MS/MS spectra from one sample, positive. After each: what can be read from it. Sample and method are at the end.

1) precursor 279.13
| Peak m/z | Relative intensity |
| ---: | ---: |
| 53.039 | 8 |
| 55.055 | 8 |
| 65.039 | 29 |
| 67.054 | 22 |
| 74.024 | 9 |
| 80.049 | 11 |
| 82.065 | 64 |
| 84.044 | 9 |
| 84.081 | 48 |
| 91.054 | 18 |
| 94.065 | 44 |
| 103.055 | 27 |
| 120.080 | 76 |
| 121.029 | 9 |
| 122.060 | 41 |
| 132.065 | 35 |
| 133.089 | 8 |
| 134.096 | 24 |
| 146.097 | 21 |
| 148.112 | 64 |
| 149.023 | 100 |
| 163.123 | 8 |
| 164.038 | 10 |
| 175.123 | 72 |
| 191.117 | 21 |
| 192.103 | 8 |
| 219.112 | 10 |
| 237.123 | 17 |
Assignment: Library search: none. No formula scored well. By mass alone: 163.123 C10H15N2+, 148.112 C10H14N+, 134.096 C9H12N+, 132.065 C5H10NO3+, 122.060 C7H8NO+, 94.065 C6H8N+, 91.054 C7H7+, 84.081 C5H10N+, 84.044 C4H6NO+, 82.065 C5H8N+, 80.049 C5H6N+, 74.024 C2H4NO2+, 67.054 C5H7+, 65.039 C5H5+, 55.055 C4H7+, 53.039 C4H5+. Eluted at 4.6 min.

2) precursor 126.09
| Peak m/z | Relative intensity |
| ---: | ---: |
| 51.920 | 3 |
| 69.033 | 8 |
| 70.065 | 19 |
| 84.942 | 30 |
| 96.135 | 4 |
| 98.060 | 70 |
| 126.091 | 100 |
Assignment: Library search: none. No formula scored well. By mass alone: 98.060 C5H8NO+, 70.065 C4H8N+, 69.033 C4H5O+. Eluted at 4.6 min.

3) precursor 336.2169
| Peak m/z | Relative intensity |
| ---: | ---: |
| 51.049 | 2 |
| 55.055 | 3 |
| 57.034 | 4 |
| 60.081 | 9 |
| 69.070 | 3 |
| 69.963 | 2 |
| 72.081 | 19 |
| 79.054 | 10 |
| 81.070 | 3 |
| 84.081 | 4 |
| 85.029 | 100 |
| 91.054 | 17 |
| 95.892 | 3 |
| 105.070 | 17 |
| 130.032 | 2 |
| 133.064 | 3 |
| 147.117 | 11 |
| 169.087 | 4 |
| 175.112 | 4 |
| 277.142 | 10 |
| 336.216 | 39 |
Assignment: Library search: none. No formula scored well. By mass alone: 105.070 C8H9+, 91.054 C7H7+, 85.029 C4H5O2+, 79.054 C6H7+, 72.081 C4H10N+, 60.081 C3H10N+. Eluted at 4.6 min.

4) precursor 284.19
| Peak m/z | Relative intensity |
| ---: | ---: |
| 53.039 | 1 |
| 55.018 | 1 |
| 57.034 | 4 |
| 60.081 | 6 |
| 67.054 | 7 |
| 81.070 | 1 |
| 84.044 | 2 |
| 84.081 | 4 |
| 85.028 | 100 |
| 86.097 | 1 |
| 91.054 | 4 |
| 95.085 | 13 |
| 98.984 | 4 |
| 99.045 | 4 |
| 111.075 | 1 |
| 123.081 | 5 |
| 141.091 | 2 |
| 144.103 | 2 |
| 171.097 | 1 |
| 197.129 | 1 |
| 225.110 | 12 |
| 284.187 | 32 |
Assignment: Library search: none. No formula scored well. By mass alone: 95.085 C7H11+, 67.054 C5H7+, 60.081 C3H10N+. Eluted at 4.6 min.

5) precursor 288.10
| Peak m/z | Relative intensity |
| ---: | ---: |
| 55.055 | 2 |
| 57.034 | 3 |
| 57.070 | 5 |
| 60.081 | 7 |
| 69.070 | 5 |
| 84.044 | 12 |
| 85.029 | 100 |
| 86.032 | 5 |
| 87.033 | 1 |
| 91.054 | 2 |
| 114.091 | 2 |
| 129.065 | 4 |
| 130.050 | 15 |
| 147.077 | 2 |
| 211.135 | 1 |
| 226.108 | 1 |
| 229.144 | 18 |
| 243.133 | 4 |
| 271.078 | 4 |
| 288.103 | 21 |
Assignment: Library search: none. No formula scored well. By mass alone: 130.050 C5H8NO3+, 85.029 C4H5O2+, 84.044 C4H6NO+, 60.081 C3H10N+. Eluted at 4.6 min.

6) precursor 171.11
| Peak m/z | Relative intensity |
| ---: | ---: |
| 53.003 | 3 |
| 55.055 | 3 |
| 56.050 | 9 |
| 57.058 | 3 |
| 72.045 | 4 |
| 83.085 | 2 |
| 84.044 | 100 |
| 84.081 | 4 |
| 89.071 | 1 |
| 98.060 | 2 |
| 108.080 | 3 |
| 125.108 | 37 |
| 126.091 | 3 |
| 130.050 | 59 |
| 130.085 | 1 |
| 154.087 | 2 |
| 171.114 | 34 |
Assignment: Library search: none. No formula scored well. Eluted at 4.6 min.

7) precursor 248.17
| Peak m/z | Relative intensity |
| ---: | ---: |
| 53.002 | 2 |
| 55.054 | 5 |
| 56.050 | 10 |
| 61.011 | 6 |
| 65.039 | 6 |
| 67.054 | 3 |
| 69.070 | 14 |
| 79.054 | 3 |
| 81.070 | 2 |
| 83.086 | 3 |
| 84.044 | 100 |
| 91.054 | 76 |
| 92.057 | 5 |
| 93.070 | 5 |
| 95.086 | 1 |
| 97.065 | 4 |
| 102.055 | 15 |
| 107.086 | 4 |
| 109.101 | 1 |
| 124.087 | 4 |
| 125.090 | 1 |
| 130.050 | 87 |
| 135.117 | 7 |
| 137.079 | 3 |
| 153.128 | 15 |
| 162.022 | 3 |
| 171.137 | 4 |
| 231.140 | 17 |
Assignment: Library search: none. No formula scored well. By mass alone: 69.070 C5H9+, 56.050 C3H6N+. Eluted at 4.6 min.

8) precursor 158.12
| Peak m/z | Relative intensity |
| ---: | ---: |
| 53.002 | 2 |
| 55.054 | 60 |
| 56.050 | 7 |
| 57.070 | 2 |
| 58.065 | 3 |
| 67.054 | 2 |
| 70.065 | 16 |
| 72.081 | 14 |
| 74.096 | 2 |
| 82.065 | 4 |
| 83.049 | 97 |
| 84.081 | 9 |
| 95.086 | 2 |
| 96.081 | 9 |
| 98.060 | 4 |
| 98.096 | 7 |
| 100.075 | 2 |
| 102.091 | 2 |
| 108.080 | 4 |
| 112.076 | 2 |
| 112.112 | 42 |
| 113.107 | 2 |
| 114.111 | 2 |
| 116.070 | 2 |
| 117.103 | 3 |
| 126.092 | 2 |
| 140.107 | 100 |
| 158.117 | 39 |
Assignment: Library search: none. No formula scored well. Eluted at 4.7 min.

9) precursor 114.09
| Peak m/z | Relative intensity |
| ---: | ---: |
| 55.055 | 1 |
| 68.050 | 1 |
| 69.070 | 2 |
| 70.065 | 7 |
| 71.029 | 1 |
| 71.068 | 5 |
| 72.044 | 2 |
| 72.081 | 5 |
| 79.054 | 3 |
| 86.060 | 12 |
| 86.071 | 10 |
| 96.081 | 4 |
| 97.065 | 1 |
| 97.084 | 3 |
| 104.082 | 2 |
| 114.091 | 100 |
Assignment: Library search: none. No formula scored well. By mass alone: 97.065 C6H9O+, 96.081 C6H10N+, 86.071 C3H8N3+, 86.060 C4H8NO+, 72.081 C4H10N+, 72.044 C3H6NO+, 70.065 C4H8N+, 69.070 C5H9+, 68.050 C4H6N+, 55.055 C4H7+. Eluted at 4.7 min.

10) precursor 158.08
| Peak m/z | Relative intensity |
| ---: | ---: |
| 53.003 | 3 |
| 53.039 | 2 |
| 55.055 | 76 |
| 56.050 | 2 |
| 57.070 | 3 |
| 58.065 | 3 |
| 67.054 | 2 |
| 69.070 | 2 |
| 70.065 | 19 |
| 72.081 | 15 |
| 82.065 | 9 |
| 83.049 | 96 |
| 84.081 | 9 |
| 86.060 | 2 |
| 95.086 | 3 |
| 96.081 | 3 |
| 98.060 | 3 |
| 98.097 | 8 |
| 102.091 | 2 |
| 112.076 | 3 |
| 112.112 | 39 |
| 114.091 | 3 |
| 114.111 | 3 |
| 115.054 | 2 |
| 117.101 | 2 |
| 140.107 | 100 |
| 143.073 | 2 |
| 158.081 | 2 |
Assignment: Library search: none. No formula scored well. By mass alone: 84.081 C5H10N+, 83.049 C5H7O+, 82.065 C5H8N+, 72.081 C4H10N+, 70.065 C4H8N+, 55.055 C4H7+. Eluted at 4.7 min.

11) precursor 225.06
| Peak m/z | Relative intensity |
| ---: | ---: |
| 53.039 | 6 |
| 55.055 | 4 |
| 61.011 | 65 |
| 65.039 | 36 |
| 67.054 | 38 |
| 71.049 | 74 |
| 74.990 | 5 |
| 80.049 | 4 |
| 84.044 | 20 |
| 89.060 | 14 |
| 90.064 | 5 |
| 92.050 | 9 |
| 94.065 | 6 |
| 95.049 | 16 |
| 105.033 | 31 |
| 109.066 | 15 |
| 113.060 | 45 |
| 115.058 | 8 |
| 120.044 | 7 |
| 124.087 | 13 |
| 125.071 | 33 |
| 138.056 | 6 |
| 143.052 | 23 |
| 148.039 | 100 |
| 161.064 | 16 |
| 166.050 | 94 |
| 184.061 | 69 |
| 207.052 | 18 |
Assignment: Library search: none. No formula scored well. By mass alone: 125.071 C6H9N2O+, 113.060 C6H9O2+, 95.049 C6H7O+, 89.060 C4H9O2+, 84.044 C4H6NO+, 71.049 C4H7O+, 67.054 C5H7+, 65.039 C5H5+, 53.039 C4H5+. Eluted at 4.7 min.

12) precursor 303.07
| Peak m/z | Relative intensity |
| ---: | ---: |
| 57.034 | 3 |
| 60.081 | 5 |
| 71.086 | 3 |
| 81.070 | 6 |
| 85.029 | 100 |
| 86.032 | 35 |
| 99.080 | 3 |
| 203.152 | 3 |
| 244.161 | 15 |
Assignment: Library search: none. No formula scored well. By mass alone: 85.029 C4H5O2+, 81.070 C6H9+, 60.081 C3H10N+. Eluted at 4.7 min.

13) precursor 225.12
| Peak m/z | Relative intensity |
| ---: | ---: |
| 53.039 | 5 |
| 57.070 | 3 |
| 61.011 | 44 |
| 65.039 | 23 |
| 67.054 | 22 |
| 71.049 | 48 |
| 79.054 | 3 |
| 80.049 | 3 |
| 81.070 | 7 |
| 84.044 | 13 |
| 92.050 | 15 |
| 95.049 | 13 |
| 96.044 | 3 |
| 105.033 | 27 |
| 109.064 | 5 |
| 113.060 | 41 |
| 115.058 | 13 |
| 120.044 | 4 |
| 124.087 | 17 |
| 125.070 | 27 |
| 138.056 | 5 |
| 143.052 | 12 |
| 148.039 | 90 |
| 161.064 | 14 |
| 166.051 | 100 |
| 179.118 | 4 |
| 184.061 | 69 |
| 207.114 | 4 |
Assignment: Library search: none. No formula scored well. By mass alone: 113.060 C6H9O2+, 84.044 C4H6NO+, 81.070 C6H9+, 71.049 C4H7O+, 67.054 C5H7+. Eluted at 4.7 min.

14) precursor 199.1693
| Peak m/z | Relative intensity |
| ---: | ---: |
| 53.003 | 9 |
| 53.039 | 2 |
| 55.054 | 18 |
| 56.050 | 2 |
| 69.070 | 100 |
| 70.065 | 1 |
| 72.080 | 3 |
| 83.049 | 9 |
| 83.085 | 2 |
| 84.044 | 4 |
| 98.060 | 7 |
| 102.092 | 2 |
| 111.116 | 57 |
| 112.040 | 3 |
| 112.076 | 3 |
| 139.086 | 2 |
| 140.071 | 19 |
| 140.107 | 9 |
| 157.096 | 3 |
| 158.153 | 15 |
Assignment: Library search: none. No formula scored well. By mass alone: 140.107 C8H14NO+, 111.116 C8H15+, 83.049 C5H7O+, 69.070 C5H9+, 55.054 C4H7+. Eluted at 4.7 min.

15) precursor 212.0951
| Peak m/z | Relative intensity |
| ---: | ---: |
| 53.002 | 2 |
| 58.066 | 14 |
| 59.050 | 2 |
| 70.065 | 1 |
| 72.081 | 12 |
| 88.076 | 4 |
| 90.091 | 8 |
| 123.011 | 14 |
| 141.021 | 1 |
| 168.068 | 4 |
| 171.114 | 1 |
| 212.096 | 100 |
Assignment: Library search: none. No formula scored well. By mass alone: 90.091 C4H12NO+, 88.076 C4H10NO+, 72.081 C4H10N+, 70.065 C4H8N+, 59.050 C3H7O+, 58.066 C3H8N+. Eluted at 4.7 min.

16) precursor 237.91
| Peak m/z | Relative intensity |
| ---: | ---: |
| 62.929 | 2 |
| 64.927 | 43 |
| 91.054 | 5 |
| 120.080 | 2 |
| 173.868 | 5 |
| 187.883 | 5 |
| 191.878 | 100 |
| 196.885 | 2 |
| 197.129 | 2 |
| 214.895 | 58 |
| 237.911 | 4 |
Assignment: Reads as inorganic or metal-containing ion. Eluted at 4.7 min.

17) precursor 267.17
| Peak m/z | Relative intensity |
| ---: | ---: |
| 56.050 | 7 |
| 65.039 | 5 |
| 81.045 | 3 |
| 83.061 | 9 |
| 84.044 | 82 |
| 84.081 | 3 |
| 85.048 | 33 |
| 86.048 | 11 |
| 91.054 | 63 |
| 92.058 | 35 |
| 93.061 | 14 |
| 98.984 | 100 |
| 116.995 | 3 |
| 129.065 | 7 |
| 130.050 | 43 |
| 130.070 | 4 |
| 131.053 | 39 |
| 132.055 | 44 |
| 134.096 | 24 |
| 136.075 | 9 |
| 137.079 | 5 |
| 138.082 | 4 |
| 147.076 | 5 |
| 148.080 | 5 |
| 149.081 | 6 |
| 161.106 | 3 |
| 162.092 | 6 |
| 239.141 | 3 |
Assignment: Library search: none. No formula scored well. By mass alone: 147.076 C5H11N2O3+, 134.096 C9H12N+, 130.050 C5H8NO3+, 91.054 C7H7+, 84.044 C4H6NO+, 83.061 C4H7N2+, 65.039 C5H5+, 56.050 C3H6N+. Eluted at 4.7 min.

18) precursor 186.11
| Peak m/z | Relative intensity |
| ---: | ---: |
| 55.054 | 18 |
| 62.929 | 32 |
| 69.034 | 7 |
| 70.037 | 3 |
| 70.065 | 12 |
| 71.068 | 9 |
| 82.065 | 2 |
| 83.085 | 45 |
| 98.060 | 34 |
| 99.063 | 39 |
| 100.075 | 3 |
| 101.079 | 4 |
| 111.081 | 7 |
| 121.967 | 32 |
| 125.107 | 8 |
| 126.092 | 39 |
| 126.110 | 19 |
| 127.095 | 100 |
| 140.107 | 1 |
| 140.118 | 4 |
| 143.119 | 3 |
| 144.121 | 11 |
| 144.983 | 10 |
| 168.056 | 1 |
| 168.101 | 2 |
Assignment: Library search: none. No formula scored well. Eluted at 4.7 min.

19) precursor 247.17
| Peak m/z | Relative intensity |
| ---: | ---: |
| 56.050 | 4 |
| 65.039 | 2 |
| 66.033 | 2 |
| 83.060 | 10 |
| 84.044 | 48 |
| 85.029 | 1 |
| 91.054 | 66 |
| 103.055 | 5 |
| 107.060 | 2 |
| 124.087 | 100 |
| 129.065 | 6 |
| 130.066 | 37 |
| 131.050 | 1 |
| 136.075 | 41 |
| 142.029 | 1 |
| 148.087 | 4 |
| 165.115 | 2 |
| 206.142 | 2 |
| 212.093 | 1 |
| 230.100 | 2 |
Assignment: The ion at 124.087 would be the monomer if this is a proton-bound dimer. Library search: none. No formula scored well. By mass alone: 91.054 C7H7+, 83.060 C4H7N2+. Eluted at 4.7 min.

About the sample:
Sample origin: Homo sapiens
MS platform: Q Exactive
Preparation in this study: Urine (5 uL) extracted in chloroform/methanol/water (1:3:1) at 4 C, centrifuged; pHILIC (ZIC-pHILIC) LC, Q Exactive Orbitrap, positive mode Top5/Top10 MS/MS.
This injection: smoking: NonSmoker; material: urine; clinical group: resistant hypertension patients; extract: chloroform/methanol/water (1:3:1); method: pHILIC, Q Exactive, positive mode MS/MS
Study: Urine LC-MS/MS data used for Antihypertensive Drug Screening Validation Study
